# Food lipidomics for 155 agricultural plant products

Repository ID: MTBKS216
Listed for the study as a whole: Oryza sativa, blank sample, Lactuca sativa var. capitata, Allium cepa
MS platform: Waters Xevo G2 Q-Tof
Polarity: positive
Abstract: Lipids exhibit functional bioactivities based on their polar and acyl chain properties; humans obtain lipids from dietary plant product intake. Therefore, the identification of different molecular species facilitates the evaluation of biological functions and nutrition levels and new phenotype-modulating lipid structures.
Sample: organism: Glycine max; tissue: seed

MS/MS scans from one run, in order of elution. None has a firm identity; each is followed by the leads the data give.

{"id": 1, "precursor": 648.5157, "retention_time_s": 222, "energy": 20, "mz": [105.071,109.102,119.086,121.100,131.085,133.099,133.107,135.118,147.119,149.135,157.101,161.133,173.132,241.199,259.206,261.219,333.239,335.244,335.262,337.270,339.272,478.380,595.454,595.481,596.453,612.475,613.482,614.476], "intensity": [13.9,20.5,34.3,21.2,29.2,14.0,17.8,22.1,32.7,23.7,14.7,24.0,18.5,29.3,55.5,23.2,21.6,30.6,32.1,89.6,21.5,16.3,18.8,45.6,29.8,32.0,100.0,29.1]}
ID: Best ion formula, uncertain: C39H70NO6+. (p = 0.78).
Assigned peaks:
- 614.476 C38H64NO5+ (CH6O lost)
- 613.482 C39H65O5+ (H2O + NH3 lost)
- 612.475 C39H64O5+•
- 595.481 C35H65NO6+•
- 335.262 C24H33N+•
- 335.244 C17H35O6+
- 259.206 C18H27O+
- 173.132 C13H17+
- 161.133 C12H17+
- 157.101 C12H13+
- 131.085 C10H11+
- 119.086 C9H11+
- 109.102 C8H13+

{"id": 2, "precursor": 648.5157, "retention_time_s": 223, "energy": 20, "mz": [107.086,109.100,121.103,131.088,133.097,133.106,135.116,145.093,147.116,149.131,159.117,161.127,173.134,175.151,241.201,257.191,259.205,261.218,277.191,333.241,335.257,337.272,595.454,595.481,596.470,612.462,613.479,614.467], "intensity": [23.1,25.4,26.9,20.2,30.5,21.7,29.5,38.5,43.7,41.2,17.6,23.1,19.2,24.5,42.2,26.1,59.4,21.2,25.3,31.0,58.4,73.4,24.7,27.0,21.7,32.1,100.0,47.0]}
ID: Best ion formula, uncertain: C39H70NO6+.

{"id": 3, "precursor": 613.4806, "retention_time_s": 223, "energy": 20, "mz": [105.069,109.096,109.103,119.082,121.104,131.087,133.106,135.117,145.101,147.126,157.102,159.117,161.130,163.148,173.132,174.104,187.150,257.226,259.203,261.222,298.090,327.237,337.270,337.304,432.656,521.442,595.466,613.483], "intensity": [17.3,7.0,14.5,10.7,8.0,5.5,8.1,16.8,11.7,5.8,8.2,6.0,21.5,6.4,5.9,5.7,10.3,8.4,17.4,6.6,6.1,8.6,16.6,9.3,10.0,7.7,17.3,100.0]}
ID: Best ion formula, uncertain: C39H65O5+.

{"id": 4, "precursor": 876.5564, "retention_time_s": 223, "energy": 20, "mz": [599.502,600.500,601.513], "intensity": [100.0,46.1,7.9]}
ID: Best ion formula, uncertain: C45H83NO13P+. (p = 0.83).
Assigned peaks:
- 600.500 C38H66NO4+
- 599.502 C39H67O4+

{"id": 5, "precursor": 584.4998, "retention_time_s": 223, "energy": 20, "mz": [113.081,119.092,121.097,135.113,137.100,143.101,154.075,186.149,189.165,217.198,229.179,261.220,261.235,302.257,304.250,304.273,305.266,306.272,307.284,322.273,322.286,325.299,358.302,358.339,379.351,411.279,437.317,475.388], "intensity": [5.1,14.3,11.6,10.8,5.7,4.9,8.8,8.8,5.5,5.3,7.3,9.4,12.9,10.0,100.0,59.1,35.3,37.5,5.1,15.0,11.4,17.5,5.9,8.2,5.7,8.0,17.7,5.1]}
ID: No annotation.

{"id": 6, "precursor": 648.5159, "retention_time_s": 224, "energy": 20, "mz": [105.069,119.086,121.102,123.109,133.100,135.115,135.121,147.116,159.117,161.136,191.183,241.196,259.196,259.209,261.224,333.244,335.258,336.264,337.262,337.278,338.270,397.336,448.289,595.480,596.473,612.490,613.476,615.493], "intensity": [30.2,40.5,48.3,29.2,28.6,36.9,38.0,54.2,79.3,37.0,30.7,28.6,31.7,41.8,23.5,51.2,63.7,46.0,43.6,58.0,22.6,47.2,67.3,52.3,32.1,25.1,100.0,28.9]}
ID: Best ion formula, uncertain: C39H70NO6+.

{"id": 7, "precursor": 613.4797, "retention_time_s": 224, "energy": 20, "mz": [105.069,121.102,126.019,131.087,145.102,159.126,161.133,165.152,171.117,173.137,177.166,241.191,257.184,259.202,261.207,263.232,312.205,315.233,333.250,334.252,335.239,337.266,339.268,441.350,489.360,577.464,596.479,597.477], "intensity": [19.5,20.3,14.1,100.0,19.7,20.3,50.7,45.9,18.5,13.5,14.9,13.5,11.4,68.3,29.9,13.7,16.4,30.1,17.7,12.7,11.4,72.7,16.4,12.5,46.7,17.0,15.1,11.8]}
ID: Best ion formula, uncertain: C39H65O5+. Much of the strong signal is not assigned to this ion.

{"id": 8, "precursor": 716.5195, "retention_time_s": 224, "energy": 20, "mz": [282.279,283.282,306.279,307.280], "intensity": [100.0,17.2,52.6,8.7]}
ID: [M+H]+ of C39H74NO8P; a weak lead is LNAPE 16:0/N-18:2, CCCCCC=CCC=CCCCCCCCC(=O)NCCOP(=O)(O)OCC(O)COC(=O)CCCCCCCCCCCCCCC or something close to it. Class: Glycerophospholipids. (p = 0.59).
Assigned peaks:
- 306.279 C20H36NO+
- 282.279 C18H36NO+
Chance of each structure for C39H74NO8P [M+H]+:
- 0.59 LNAPE 16:0/N-18:2, CCCCCC=CCC=CCCCCCCCC(=O)NCCOP(=O)(O)OCC(O)COC(=O)CCCCCCCCCCCCCCC
- 0.06 CCCCCC=CCC=CCCCCCCCC(=O)NCCOP(=O)(O)OCC(COCCCCCCCCCCCCCC)OC(C)=O
- 0.04 CCCCCC=CCC=CCCCCCCCC(=O)NCCOP(=O)(O)OCC(COCCCCCCCCCCC(C)C)OC(=O)CC
- 0.03 CCCCCCC=CCCCCCCCC(=O)NCCOP(=O)(O)OCC(O)COC(=O)CCCCCCCC=CCCCCCCCC
- 0.28 something else

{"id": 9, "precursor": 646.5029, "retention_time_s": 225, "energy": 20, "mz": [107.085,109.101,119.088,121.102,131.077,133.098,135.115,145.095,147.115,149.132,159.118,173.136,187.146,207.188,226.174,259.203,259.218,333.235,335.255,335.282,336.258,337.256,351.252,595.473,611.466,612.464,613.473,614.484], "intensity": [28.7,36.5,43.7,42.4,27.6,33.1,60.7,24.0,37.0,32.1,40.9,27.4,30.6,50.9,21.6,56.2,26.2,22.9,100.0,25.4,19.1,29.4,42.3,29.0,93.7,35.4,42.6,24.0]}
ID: Best ion formula, uncertain: C39H68NO6+. This scan alone may not settle the call.

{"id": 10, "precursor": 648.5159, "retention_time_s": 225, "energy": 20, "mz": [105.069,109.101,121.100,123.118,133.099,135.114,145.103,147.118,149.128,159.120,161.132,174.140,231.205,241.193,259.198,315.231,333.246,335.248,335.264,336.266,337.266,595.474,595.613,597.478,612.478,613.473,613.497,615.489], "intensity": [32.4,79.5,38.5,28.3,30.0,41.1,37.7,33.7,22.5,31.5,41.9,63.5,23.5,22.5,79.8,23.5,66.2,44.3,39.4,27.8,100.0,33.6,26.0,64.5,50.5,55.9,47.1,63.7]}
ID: Best ion formula, uncertain: C39H70NO6+.

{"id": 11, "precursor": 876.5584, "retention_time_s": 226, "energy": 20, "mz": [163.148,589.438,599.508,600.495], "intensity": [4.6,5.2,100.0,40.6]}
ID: Best ion formula, uncertain: C45H83NO13P+. Class: Glycerophospholipids. (p = 0.83).
Assigned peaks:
- 599.508 C42H65NO+•
- 589.438 C36H62O4P+
- 163.148 C12H19+

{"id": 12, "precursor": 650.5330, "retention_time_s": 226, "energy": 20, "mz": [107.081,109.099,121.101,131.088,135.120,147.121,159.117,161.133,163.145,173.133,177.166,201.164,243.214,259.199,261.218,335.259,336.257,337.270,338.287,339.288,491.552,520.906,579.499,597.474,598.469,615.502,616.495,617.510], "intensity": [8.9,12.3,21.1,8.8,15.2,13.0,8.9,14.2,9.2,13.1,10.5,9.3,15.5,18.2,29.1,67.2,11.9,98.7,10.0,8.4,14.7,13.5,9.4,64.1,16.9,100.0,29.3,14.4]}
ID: Best ion formula, uncertain: C39H72NO6+. This scan alone may not settle the call.

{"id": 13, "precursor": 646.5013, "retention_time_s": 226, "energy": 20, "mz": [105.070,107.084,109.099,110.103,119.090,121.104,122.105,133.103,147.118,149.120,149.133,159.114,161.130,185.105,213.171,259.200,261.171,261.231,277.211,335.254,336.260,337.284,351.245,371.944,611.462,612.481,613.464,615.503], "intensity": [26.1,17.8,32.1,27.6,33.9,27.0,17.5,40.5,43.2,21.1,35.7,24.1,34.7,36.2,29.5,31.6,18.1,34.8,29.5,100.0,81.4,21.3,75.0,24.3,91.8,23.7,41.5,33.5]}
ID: Best ion formula, uncertain: C39H68NO6+. This scan alone may not settle the call. Much of the strong signal is not assigned to this ion.

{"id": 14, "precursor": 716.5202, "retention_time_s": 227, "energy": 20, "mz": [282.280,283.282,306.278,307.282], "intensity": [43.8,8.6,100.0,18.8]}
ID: [M+H]+ of C39H74NO8P; a weak lead is LNAPE 16:0/N-18:2, CCCCCC=CCC=CCCCCCCCC(=O)NCCOP(=O)(O)OCC(O)COC(=O)CCCCCCCCCCCCCCC or something close to it. Class: Glycerophospholipids. (p = 0.68).
Assigned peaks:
- 306.278 C20H36NO+
- 282.280 C18H36NO+
Chance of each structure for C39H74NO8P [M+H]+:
- 0.68 LNAPE 16:0/N-18:2, CCCCCC=CCC=CCCCCCCCC(=O)NCCOP(=O)(O)OCC(O)COC(=O)CCCCCCCCCCCCCCC
- 0.08 CCCCCC=CCC=CCCCCCCCC(=O)NCCOP(=O)(O)OCC(COCCCCCCCCCCCCCC)OC(C)=O
- 0.04 CCCCCC=CCC=CCCCCCCCC(=O)NCCOP(=O)(O)OCC(COCCCCCCCCCCC(C)C)OC(=O)CC
- 0.20 something else

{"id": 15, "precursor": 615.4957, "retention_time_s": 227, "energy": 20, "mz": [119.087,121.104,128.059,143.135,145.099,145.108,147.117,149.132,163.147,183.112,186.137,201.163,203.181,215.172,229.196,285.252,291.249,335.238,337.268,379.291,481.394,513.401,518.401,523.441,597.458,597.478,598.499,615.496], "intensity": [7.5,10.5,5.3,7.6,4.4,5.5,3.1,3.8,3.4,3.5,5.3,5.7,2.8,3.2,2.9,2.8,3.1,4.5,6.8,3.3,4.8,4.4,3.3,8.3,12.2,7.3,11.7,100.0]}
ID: Best ion formula, uncertain: C39H67O5+.

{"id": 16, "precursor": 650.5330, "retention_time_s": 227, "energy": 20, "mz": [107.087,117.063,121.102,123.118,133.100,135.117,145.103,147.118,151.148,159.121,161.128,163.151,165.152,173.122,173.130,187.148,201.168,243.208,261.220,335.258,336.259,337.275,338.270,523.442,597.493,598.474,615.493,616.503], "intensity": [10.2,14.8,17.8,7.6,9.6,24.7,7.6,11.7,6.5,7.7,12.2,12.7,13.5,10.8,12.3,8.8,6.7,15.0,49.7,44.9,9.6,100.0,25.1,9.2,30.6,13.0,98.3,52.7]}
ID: Best ion formula, uncertain: C39H72NO6+. (p = 0.88).
Assigned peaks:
- 616.503 C39H68O5+•
- 338.270 C20H36NO3+
- 337.275 C21H37O3+
- 335.258 C21H35O3+
- 261.220 C18H29O+
- 187.148 C14H19+
- 151.148 C11H19+

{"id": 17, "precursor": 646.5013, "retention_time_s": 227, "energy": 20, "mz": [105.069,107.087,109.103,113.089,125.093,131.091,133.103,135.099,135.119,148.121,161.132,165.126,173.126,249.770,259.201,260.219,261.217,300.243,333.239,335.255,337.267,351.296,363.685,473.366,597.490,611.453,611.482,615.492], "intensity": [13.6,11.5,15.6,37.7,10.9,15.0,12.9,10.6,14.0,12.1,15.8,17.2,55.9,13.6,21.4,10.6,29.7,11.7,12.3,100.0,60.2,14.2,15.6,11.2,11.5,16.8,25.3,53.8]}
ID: Best ion formula, uncertain: C39H68NO6+. This scan alone may not settle the call. Much of the strong signal is not assigned to this ion.

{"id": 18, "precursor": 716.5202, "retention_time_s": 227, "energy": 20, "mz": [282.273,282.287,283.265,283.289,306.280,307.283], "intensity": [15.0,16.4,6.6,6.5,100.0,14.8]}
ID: [M+H]+ of C39H74NO8P; a weak lead is LNAPE 16:0/N-18:2, CCCCCC=CCC=CCCCCCCCC(=O)NCCOP(=O)(O)OCC(O)COC(=O)CCCCCCCCCCCCCCC or something close to it. Class: Glycerophospholipids. (p = 0.67).
Assigned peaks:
- 306.280 C20H36NO+
- 283.265 C18H35O2+
Chance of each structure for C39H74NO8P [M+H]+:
- 0.67 LNAPE 16:0/N-18:2, CCCCCC=CCC=CCCCCCCCC(=O)NCCOP(=O)(O)OCC(O)COC(=O)CCCCCCCCCCCCCCC
- 0.08 CCCCCC=CCC=CCCCCCCCC(=O)NCCOP(=O)(O)OCC(COCCCCCCCCCCCCCC)OC(C)=O
- 0.04 CCCCCC=CCC=CCCCCCCCC(=O)NCCOP(=O)(O)OCC(COCCCCCCCCCCC(C)C)OC(=O)CC
- 0.21 something else

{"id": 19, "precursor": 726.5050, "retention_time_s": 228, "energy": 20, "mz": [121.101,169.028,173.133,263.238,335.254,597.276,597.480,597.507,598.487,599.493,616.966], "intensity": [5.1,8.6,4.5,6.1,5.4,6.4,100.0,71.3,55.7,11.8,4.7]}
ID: [M+NH4]+ of C40H69O8P; a weak lead is CCC=CCC=CCC=CCCCCCCCC(=O)OC(COC(=O)CCCCCCCC=CCC=CCCCCC)COP(=O)(O)OC or something close to it. Class: Glycerophospholipids. (p = 0.60).
Assigned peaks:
- 263.238 C18H31O+
- 173.133 C13H17+
Chance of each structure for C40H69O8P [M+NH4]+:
- 0.60 CCC=CCC=CCC=CCCCCCCCC(=O)OC(COC(=O)CCCCCCCC=CCC=CCCCCC)COP(=O)(O)OC
- 0.03 CCC=CCC=CCC=CCCCCCCCCCC(=O)OC(COC(=O)CCCCCCCC=CCC=CCCC)COP(=O)(O)OC
- 0.37 something else
